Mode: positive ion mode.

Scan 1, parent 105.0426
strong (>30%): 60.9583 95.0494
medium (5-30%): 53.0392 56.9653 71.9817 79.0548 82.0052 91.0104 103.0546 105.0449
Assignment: Small ions: 53.0392 C4H5+. Retention time: 3.1 min.

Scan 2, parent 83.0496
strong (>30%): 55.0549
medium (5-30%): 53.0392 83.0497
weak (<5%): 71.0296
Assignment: C5H7O+; most likely C5H6O as [M+H]+. No structure assigned. Confidence 0.87. Retention time: 3.4 min.
Annotated peaks: 53.0392 C4H5+ (CH2O lost); 55.0549 C4H7+ (CO lost); 83.0497 C5H7O+ precursor

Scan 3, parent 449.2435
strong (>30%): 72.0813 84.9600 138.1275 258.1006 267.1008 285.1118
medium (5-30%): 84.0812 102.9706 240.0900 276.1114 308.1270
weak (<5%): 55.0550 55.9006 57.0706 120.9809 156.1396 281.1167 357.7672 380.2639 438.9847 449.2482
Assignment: Small ions: 138.1275 C9H16N+, 84.0812 C5H10N+, 72.0813 C4H10N+. Often a marker: 84.0812 (lysine or pipecolate immonium); isomers are possible. Retention time: 3.5 min.

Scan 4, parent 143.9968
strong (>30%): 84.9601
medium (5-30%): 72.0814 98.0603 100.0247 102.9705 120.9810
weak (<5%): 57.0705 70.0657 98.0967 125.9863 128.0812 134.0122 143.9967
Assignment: Probably not a sample metabolite as such: calcium adduct ion, CaC4H5N2Na+. Confidence 0.80. Retention time: 3.5 min.

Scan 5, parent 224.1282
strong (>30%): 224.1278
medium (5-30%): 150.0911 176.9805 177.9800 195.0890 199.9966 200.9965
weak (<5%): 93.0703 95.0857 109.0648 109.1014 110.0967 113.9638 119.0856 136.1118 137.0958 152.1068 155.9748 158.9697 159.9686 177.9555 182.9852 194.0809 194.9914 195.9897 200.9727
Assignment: Tentative composition C12H18NO3+. This spectrum alone may not be enough to confirm it. Retention time: 3.7 min.

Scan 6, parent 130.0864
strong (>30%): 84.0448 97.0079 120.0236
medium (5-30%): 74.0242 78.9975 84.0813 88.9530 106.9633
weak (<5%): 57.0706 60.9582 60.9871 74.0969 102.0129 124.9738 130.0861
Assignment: Tentative composition C6H12NO2+. Some main peaks are unassigned, so the spectrum may be mixed. Retention time: 4.0 min.

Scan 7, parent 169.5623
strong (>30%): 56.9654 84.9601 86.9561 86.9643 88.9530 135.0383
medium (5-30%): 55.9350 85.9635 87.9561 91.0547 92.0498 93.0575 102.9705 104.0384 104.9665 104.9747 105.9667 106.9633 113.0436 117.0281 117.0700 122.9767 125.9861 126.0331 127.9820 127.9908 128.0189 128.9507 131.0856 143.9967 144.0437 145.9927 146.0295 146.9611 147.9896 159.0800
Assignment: Unknown. Retention time: 4.3 min.

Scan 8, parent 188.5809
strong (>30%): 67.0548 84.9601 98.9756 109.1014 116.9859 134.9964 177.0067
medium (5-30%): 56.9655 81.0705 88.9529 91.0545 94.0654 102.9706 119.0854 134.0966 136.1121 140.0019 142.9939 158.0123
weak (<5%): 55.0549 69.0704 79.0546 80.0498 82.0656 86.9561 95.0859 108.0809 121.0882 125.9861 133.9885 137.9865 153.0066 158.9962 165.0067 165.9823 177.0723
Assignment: Unknown. Retention time: 4.6 min.

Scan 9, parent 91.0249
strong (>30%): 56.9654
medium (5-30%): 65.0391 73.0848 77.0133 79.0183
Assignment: Unknown. Retention time: 4.7 min.

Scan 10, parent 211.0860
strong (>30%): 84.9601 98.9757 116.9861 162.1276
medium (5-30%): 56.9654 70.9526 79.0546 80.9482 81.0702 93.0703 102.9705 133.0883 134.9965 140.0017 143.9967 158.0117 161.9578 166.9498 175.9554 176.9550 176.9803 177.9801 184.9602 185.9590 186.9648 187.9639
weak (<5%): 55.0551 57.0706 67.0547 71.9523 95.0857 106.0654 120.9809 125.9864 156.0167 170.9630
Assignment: Small ions: 93.0703 C7H9+, 81.0702 C6H9+, 79.0546 C6H7+. Retention time: 5.0 min.

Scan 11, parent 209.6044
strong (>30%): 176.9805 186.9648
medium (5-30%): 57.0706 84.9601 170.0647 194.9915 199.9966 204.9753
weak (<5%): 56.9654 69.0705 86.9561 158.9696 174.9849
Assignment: Reads as inorganic or metal-containing ion. Confidence 0.80. Retention time: 5.0 min.

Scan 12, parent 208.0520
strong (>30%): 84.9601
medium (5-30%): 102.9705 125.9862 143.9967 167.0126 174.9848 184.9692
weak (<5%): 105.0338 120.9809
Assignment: Tentative composition C12H11KN+. This ion alone may not settle the call. Some main peaks are unassigned, so the spectrum may be mixed. Retention time: 5.2 min.

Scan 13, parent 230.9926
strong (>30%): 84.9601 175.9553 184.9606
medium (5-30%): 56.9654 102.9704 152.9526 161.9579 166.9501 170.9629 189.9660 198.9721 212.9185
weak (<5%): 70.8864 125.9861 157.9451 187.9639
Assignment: Reads as inorganic or metal-containing ion. Confidence 0.80. Retention time: 5.3 min.

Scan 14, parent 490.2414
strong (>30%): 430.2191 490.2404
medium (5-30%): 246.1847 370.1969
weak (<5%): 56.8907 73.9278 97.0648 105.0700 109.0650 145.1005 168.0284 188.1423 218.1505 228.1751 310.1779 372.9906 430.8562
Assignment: C24H37NNaO8+; most likely C24H37NO8 as [M+Na]+. No structure assigned. Confidence 0.72. Retention time: 5.4 min.
Annotated peaks: 97.0648 C6H9O+; 105.0700 C8H9+; 109.0650 C7H9O+; 145.1005 C11H13+; 246.1847 C16H24NO+; 310.1779 C18H25NNaO2+ (C6H12O6 lost); 430.2191 C22H33NNaO6+ (C2H4O2 lost); 490.2404 C24H37NNaO8+ precursor

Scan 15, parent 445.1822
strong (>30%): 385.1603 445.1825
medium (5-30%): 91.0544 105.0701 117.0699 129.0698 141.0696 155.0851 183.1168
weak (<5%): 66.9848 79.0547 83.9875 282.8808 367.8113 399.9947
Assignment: C22H30NaO8+; most likely C22H30O8 as [M+Na]+. No structure assigned. Confidence 0.78. Retention time: 5.8 min.
Annotated peaks: 79.0547 C6H7+; 91.0544 C7H7+; 105.0701 C8H9+; 117.0699 C9H9+; 129.0698 C10H9+; 141.0696 C11H9+; 155.0851 C12H11+; 183.1168 C14H15+; 445.1825 C22H30NaO8+ precursor

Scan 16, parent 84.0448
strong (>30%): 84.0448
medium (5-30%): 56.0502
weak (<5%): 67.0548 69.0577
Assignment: C4H6NO+; most likely C4H5NO as [M+H]+. No structure assigned. Confidence 0.80. Retention time: 5.8 min.
Annotated peaks: 56.0502 C3H6N+ (CO lost); 84.0448 C4H6NO+ precursor

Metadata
Instrument: Q Exactive Plus
Method: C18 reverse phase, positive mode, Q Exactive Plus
Run type: blank
Project: Universtiy of Oklahoma USA soils 2019
